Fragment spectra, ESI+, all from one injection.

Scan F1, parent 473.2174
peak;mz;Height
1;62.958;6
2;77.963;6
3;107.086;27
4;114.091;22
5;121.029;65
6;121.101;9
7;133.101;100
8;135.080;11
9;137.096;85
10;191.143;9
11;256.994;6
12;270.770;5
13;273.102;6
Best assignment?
By mass alone: 137.096 C9H13O+, 133.101 C10H13+, 114.091 C6H12NO+, 107.086 C8H11+. No confident formula. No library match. RT = 3.1 min

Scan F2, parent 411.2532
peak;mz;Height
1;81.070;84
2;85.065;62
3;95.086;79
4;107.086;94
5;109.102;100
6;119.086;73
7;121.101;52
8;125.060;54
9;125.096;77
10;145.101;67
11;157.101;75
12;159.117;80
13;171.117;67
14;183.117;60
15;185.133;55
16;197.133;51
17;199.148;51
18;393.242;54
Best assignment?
By mass alone: 171.117 C13H15+, 159.117 C12H15+, 157.101 C12H13+, 145.101 C11H13+, 125.096 C8H13O+, 125.060 C7H9O2+, 119.086 C9H11+, 109.102 C8H13+, 107.086 C8H11+, 95.086 C7H11+, 85.065 C5H9O+, 81.070 C6H9+. No confident formula. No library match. RT = 3.3 min

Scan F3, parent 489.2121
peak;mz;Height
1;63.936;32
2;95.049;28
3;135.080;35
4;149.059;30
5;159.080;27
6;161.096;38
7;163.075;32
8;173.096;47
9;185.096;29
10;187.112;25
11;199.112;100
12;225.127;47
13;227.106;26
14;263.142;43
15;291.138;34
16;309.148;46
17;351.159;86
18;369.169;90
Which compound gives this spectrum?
By mass alone: 173.096 C12H13O+, 135.080 C9H11O+, 95.049 C6H7O+. No confident formula. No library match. RT = 3.0 min

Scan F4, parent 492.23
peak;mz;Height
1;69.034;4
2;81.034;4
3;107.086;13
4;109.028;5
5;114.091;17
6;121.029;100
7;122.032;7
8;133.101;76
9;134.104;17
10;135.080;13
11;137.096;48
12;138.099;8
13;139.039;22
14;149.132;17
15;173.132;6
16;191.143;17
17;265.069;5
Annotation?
By mass alone: 149.132 C11H17+, 139.039 C7H7O3+, 137.096 C9H13O+, 135.080 C9H11O+, 133.101 C10H13+, 114.091 C6H12NO+, 109.028 C6H5O2+, 107.086 C8H11+. No confident formula. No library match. RT = 3.1 min

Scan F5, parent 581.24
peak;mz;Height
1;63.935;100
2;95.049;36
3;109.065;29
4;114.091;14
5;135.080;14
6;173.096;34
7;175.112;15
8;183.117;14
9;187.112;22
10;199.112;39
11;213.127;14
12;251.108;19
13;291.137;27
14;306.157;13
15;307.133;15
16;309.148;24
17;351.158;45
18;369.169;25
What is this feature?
Best ion formula, uncertain: C28H38NO12+. What was isolated is the M+1 isotope of that ion. RT = 3.0 min

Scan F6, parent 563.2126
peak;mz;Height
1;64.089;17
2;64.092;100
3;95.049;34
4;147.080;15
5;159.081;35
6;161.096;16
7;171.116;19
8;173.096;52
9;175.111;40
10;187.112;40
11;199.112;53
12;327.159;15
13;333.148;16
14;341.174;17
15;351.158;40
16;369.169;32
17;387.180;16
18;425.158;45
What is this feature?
By mass alone: 147.080 C10H11O+, 95.049 C6H7O+. No confident formula. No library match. RT = 3.0 min

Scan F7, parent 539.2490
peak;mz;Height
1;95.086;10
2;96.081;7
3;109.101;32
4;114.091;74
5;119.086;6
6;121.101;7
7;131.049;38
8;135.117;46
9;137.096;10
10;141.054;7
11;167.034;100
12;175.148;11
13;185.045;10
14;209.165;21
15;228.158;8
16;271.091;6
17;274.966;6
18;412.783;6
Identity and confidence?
By mass alone: 135.117 C10H15+, 119.086 C9H11+, 114.091 C6H12NO+, 109.101 C8H13+, 95.086 C7H11+. No confident formula. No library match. RT = 3.0 min

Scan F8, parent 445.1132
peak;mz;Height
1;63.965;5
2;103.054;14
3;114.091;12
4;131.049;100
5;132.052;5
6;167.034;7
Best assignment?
By mass alone: 114.091 C6H12NO+, 103.054 C8H7+. No confident formula. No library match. RT = 3.0 min

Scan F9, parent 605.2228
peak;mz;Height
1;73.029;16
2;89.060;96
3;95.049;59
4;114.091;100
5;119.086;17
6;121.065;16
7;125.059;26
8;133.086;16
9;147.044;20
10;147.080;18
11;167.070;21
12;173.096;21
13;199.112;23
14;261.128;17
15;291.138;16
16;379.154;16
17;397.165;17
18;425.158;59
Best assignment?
By mass alone: 147.080 C10H11O+, 133.086 C6H13O3+, 121.065 C8H9O+, 119.086 C9H11+, 114.091 C6H12NO+, 95.049 C6H7O+, 89.060 C4H9O2+, 73.029 C3H5O2+. Possible markers: 133.086 (polyethylene glycol unit), 89.060 (polyethylene glycol unit). No confident formula. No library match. RT = 3.2 min

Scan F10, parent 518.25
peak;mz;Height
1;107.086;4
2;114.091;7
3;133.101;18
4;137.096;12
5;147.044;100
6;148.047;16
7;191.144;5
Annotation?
By mass alone: 137.096 C9H13O+, 133.101 C10H13+, 114.091 C6H12NO+. No confident formula. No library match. RT = 3.3 min

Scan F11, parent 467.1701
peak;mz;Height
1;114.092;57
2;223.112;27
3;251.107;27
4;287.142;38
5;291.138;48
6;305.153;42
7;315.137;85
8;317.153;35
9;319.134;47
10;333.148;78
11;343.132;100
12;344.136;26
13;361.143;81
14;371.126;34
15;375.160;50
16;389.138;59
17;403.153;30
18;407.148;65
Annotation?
By mass alone: 114.092 C6H12NO+. No confident formula. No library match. RT = 3.0 min

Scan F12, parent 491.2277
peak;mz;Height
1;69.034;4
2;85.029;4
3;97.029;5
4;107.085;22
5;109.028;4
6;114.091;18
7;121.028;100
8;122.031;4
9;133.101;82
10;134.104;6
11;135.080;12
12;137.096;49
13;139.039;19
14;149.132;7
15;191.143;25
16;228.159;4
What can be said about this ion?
By mass alone: 137.096 C9H13O+, 133.101 C10H13+, 114.091 C6H12NO+, 107.085 C8H11+. No confident formula. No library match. RT = 3.1 min

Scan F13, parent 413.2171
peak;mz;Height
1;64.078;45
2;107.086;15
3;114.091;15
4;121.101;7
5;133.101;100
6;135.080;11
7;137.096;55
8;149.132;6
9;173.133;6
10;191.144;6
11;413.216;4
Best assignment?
By mass alone: 173.133 C13H17+, 149.132 C11H17+, 137.096 C9H13O+, 135.080 C9H11O+, 133.101 C10H13+, 114.091 C6H12NO+, 107.086 C8H11+. No confident formula. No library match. RT = 3.0 min

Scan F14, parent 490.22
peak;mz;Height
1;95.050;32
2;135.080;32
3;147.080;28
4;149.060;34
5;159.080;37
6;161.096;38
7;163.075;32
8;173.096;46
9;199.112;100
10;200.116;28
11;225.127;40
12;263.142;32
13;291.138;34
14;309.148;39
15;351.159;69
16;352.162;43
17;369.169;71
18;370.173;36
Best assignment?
By mass alone: 161.096 C11H13O+, 159.080 C11H11O+, 135.080 C9H11O+, 95.050 C6H7O+. No confident formula. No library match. RT = 3.0 min

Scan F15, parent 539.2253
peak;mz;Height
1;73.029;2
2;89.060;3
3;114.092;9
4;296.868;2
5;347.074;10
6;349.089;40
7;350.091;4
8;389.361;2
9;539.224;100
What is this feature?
By mass alone: 114.092 C6H12NO+, 89.060 C4H9O2+. No confident formula. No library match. RT = 3.3 min

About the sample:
Organism: Euphorbiaceae
Mass spectrometer: Q-Exactive Plus
Preparation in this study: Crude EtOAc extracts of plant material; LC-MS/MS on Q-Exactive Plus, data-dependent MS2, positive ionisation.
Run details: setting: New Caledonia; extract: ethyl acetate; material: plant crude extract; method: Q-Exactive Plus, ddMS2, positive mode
Study: New Caledonian Euphorbiaceae part2
